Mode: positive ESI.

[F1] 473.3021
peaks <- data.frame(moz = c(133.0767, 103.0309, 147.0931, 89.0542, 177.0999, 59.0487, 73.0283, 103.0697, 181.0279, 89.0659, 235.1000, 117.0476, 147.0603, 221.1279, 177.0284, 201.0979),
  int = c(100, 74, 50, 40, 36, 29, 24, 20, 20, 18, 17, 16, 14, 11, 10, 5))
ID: Fragments with one fitting formula: 73.0283 C3H5O2+, 59.0487 C3H7O+. Formula: undetermined. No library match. Eluted at 19 s.

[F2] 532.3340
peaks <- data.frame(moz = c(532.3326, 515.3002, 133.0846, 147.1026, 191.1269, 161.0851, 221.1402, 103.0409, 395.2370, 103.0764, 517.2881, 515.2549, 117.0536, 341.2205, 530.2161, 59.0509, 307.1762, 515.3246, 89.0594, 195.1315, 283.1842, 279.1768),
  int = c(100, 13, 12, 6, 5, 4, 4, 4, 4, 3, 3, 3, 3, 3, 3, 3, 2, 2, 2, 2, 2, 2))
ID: Ion formula probably C23H50NO12+. The call may need more than this one scan. Eluted at 19 s.

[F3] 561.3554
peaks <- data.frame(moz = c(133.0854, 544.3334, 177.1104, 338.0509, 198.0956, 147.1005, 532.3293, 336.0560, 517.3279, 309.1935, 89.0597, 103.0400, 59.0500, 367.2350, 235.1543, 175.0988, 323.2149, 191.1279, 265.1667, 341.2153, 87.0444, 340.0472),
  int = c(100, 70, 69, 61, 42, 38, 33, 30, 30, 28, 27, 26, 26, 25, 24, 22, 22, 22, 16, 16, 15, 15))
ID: Fragments with one fitting formula: 103.0400 C4H7O3+, 89.0597 C4H9O2+, 87.0444 C4H7O2+, 59.0500 C3H7O+. Possible markers: 89.0597 (polyethylene glycol unit). Formula: undetermined. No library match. Eluted at 20 s.

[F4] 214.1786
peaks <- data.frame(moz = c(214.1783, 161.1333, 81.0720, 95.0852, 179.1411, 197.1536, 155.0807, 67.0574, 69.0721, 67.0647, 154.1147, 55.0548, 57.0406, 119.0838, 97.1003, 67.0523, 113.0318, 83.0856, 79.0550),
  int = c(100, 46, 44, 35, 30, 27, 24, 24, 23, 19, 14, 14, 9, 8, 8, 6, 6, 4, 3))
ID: Mass differences fit H2O + NH3 to 179.1411. Fragments with one fitting formula: 97.1003 C7H13+, 95.0852 C7H11+, 83.0856 C6H11+. Formula: undetermined. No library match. Eluted at 32 s.

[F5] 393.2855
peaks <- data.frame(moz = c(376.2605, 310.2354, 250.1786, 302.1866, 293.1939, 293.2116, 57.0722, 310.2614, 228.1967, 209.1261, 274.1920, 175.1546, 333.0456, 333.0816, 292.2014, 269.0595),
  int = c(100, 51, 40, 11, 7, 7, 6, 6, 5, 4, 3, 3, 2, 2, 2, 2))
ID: Mass differences fit NH3 to 376.2605. Ranked ion formulas (unconfirmed): C21H37N4O3+ 0.82. Top candidate: [M+H]+ of C21H36N4O3. Assuming C21H37N4O3+: main product ions: 376.2605 C21H34N3O3+, 293.2116 C18H29O3+, 228.1967 C13H26NO2+. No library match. Eluted at 35 s.

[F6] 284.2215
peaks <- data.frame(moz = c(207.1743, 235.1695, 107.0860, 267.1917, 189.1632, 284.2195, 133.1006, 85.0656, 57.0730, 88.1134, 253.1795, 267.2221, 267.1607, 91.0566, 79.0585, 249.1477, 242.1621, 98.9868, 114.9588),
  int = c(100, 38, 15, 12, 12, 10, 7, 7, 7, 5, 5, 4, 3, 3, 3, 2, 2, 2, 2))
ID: Tentatively Juvabione, COC(=O)C1=CCC(C(C)CC(=O)CC(C)C)CC1 (C16H26O3, [M+NH4]+). Class: Prenol lipids. Confidence 0.50. Eluted at 63 s.
Possible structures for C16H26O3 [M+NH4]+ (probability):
Juvabione, COC(=O)C1=CCC(C(C)CC(=O)CC(C)C)CC1: 0.50
something else: 0.50
Assigned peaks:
85.0656 C5H9O+
107.0860 C8H11+
133.1006 C10H13+
189.1632 C14H21+ loss of C2H9NO3
207.1743 C14H23O+ loss of C2H7NO2
235.1695 C15H23O2+ loss of CH7NO
253.1795 C15H25O3+ loss of CH5N
284.2195 precursor

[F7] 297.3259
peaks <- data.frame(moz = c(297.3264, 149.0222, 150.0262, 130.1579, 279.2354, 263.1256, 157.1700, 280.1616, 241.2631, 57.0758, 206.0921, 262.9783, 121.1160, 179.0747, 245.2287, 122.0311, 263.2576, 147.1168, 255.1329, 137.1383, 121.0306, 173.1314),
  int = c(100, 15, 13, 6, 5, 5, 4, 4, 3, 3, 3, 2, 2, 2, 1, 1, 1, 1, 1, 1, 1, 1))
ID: Mass differences fit C4H8 to 241.2631. Fragments with one fitting formula: 157.1700 C9H21N2+. Formula: undetermined. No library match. Eluted at 66 s.

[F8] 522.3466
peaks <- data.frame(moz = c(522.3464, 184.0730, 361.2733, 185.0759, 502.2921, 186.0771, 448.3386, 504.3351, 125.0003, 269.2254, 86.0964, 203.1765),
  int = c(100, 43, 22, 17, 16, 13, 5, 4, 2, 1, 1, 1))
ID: Ion formula probably C26H51NO7P+. The selected precursor is its M+2 isotope peak. Confidence 0.60. Eluted at 73 s.

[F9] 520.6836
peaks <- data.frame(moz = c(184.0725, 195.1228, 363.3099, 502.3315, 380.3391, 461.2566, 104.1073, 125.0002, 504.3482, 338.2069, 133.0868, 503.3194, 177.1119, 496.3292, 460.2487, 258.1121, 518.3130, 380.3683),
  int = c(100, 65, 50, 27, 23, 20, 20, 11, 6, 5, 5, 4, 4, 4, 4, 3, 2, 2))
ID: Fragments with one fitting formula: 133.0868 C6H13O3+, 104.1073 C5H14NO+. Possible markers: 104.1073 (choline). Formula: undetermined. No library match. Eluted at 108 s.

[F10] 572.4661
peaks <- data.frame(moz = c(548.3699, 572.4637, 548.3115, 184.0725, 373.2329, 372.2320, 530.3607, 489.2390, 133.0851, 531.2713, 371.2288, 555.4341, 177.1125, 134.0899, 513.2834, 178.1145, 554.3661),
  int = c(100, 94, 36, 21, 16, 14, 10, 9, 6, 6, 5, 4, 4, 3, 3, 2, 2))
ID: Ion formula probably C29H64NO9+. The selected precursor is its M+2 isotope peak. Eluted at 120 s.

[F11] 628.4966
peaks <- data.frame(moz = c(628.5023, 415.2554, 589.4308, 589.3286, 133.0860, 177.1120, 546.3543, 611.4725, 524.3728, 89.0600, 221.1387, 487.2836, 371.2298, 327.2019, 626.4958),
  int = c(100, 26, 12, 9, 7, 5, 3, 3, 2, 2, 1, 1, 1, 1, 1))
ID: Tentatively CCCCCCCCCCCCCCOCCOCCOCCOCCOCCOCCOCCOCCOCCO or a related isomer (C32H66O10, [M+NH4]+). Class: Organooxygen compounds. Confidence 0.51. Eluted at 137 s.
Possible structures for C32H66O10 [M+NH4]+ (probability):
CCCCCCCCCCCCCCOCCOCCOCCOCCOCCOCCOCCOCCOCCO: 0.36
CCCCCCCCCCCCC(C)OCCOCCOCCOCCOCCOCCOCCOCCOCCO (in silico): 0.04
something else: 0.60
Assigned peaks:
89.0600 C4H9O2+
133.0860 C6H13O3+
177.1120 C8H17O4+
221.1387 C10H21O5+
371.2298 C16H35O9+
415.2554 C18H39O10+
611.4725 C32H67O10+ loss of NH3

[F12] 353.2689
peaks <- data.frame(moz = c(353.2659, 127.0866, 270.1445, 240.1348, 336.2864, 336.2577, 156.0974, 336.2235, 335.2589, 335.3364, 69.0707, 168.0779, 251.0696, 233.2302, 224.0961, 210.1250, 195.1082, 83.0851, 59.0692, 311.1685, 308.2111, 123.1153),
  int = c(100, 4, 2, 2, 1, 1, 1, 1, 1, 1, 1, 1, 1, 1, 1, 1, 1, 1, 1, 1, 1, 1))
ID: Mass differences fit H2O to 335.2589, C2H7N to 308.2111. Fragments with one fitting formula: 83.0851 C6H11+, 69.0707 C5H9+. Formula: undetermined. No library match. Eluted at 170 s.

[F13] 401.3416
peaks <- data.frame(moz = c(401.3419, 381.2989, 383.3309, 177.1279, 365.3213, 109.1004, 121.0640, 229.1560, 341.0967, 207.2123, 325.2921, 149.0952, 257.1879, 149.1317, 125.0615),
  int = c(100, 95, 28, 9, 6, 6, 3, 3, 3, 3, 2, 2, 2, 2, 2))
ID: Ion C27H45O2+, likely [M+H]+ of C27H44O2; structure open. Eluted at 223 s.

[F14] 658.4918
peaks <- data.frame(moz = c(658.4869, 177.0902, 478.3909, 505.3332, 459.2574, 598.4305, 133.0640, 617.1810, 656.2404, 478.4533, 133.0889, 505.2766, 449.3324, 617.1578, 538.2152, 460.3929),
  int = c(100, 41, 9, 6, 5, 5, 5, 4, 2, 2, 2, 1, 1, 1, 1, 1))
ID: Ranked ion formulas (unconfirmed): C36H68NO9+ 0.21. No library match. Eluted at 227 s.

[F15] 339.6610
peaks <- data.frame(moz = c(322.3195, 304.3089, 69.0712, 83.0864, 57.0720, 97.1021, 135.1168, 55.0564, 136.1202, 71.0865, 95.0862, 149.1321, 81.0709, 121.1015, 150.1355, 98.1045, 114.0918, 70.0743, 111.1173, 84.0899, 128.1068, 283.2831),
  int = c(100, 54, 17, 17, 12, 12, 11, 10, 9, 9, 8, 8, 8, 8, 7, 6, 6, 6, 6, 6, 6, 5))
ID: Fragments with one fitting formula: 135.1168 C10H15+, 121.1015 C9H13+, 111.1173 C8H15+, 97.1021 C7H13+, 95.0862 C7H11+, 83.0864 C6H11+, 81.0709 C6H9+, 71.0865 C5H11+. Formula: undetermined. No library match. Eluted at 274 s.

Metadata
Organism or sample type: Mus musculus
Treatment: maternal control diet plus BPA
Time: 10 months
Material: plasma
Study: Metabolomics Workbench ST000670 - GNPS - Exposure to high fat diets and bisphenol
